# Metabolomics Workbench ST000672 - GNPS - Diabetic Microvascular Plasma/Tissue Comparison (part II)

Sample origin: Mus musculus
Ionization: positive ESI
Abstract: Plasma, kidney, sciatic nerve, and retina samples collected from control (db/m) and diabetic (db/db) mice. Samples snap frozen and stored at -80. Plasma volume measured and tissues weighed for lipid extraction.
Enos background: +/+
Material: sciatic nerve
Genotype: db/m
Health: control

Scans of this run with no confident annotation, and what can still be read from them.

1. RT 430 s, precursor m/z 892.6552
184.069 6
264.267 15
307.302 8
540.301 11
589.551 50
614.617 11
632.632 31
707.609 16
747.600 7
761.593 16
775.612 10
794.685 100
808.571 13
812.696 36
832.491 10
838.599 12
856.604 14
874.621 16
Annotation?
Ion formula probably C48H94NO11S+. A better scan would help confirm this. (p = 0.52).
Assigned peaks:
  264.267: C18H34N+
  589.551: C39H73O3+
  632.632: C42H82NO2+
  707.609: C43H81NO6+•
  794.685: C48H92NO7+ (loss of H2O4S)
  808.571: C46H82NO8S+ (loss of C2H12O3)
  812.696: C48H94NO8+ (loss of SO3)
  838.599: C48H86O9S+•
  856.604: C48H88O10S+•
  874.621: C48H90O11S+•

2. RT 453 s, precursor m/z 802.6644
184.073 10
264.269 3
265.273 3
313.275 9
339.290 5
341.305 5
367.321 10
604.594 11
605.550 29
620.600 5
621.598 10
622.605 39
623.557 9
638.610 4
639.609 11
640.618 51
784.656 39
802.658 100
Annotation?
Mass differences fit H2O to 784.656, C6H12O6 to 622.605.

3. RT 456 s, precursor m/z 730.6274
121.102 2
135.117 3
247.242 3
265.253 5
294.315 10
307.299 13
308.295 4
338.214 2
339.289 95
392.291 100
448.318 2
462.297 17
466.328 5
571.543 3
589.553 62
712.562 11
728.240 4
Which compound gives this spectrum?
Candidate ion formulas, none certain: C46H84NO5+ 0.18.

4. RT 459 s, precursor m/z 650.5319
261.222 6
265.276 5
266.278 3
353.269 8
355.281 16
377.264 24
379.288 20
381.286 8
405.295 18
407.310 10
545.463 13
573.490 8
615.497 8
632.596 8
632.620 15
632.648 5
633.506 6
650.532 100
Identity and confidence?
Mass differences fit NH3 to 633.506, H2O + NH3 to 615.497.

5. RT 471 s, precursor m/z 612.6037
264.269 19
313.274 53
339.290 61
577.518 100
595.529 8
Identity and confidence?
Ion formula probably C42H78NO+. This ion alone may not settle the call. Much of the strong signal is not assigned to this ion.

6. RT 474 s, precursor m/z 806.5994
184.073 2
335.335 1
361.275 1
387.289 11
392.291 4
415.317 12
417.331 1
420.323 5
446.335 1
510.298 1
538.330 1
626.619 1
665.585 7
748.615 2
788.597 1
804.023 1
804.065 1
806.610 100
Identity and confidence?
Composition C47H85NO7P+; not identified further. Likely class: Glycerophospholipids. (p = 0.98).
Assigned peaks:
  184.073: C5H15NO4P+
  361.275: C23H37O3+
  387.289: C25H39O3+
  392.291: C20H43NO4P+
  420.323: C22H47NO4P+
  510.298: C27H45NO6P+
  538.330: C29H49NO6P+
  748.615: C46H85O5P+•
  788.597: C47H83NO6P+ (loss of H2O)
  806.610: C47H85NO7P+ (precursor)

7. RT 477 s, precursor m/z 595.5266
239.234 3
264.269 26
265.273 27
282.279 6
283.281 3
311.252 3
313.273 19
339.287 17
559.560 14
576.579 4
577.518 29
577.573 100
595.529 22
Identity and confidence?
Ion formula probably C37H71O5+. Much of the strong signal is not assigned to this ion.

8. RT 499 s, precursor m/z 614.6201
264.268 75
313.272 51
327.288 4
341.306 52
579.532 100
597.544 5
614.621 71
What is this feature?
Ion formula probably C42H80NO+. This ion alone may not settle the call. Much of the strong signal is not assigned to this ion.

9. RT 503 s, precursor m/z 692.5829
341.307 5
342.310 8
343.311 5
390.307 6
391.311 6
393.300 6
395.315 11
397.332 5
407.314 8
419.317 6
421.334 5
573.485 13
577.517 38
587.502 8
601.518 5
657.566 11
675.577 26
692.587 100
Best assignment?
Ion formula probably C42H78NO6+. (p = 0.69).
Assigned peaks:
  341.307: C21H41O3+
  393.300: C24H41O4+
  395.315: C24H43O4+
  397.332: C24H45O4+
  407.314: C25H43O4+
  419.317: C26H43O4+
  421.334: C26H45O4+
  573.485: C37H65O4+ (loss of C5H13NO2)
  577.517: C37H69O4+ (loss of C5H9NO2)
  587.502: C38H67O4+ (loss of C4H11NO2)
  601.518: C39H69O4+ (loss of C3H9NO2)
  657.566: C42H75NO4+•
  675.577: C42H77NO5+•
  692.587: C42H78NO6+ (precursor)

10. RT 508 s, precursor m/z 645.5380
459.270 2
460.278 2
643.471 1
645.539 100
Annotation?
Ion formula probably C39H74NaO5+. This ion alone may not settle the call.

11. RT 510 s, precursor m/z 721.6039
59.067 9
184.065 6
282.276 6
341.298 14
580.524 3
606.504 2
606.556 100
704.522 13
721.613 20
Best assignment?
Ion formula probably C43H81N2O6+. This ion alone may not settle the call. (p = 0.79)

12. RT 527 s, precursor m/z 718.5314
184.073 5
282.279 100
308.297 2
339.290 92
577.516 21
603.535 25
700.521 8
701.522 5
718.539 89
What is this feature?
Ion C39H77NO8P+, likely [M+H]+ of C39H76NO8P; structure open. Likely class: Glycerophospholipids. (p = 0.95).
Assigned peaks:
  184.073: C5H15NO4P+
  282.279: C18H36NO+
  339.290: C21H39O3+
  577.516: C37H69O4+ (loss of C2H8NO4P)
  718.539: C39H77NO8P+ (precursor)
Structure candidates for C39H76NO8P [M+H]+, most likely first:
  CCCCCCCCC=CCCCCCCCC(=O)OCC(O)COP(=O)(O)OCCNC(=O)CCCCCCCCCCCCCCC: 30%
  CCCCCCCCCCCCC=COCC(COP(=O)(O)OCCNC(=O)CCCCCCCCCCCCCCC)OC(=O)CCC: 4%
  none of these: 66%

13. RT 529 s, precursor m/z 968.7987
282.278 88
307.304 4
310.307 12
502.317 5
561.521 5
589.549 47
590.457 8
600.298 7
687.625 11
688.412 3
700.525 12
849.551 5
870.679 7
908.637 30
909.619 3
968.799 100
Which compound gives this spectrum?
Tentatively CCCCCCCCC=CCCCCCCCC(=O)OC(COC=CCCCCCCCCCCCCCCCC)COP(=O)(O)OCCNC(=O)CCCCCCCCCCCCCCC or a related isomer (C57H110NO8P, [M+H]+). (p = 0.51).
Assigned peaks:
  282.278: C18H36NO+
  561.521: C37H69O3+
  590.457: C32H65NO6P+
  700.525: C39H75NO7P+
  968.799: C57H111NO8P+ (precursor)
Structure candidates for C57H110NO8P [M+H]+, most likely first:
  CCCCCCCCC=CCCCCCCCC(=O)OC(COC=CCCCCCCCCCCCCCCCC)COP(=O)(O)OCCNC(=O)CCCCCCCCCCCCCCC: 51%
  none of these: 49%

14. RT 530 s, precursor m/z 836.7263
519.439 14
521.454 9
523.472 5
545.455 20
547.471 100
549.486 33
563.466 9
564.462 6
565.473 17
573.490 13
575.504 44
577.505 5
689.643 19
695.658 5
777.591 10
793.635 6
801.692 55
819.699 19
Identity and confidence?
Ion formula probably C51H98NO7+.
Assigned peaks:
  519.439: C33H59O4+
  521.454: C33H61O4+
  523.472: C33H63O4+
  547.471: C35H63O4+
  549.486: C35H65O4+
  563.466: C35H63O5+
  564.462: C34H62NO5+
  565.473: C34H63NO5+•
  575.504: C37H67O4+
  577.505: C33H69O7+
  689.643: C45H85O4+ (loss of C6H13NO3)
  695.658: C44H87O5+ (loss of C7H11NO2)
  801.692: C51H93O6+ (loss of H2O + NH3)

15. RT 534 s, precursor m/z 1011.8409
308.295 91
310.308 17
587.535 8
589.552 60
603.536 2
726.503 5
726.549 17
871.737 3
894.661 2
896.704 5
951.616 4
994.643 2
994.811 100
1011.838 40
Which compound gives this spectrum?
Ion C59H116N2O8P+, likely [M+NH4]+ of C59H112NO8P; structure open. (p = 0.75).
Assigned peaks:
  308.295: C20H38NO+
  1011.838: C59H116N2O8P+ (precursor)
Structure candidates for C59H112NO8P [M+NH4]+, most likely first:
  CCCCCC=CCC=CCCCCCCCC(=O)OC(COCCCCCCCCCCCCCCCCCC)COP(=O)(O)OCCNC(=O)CCCCCCCC=CCCCCCCCC: 27%
  none of these: 73%
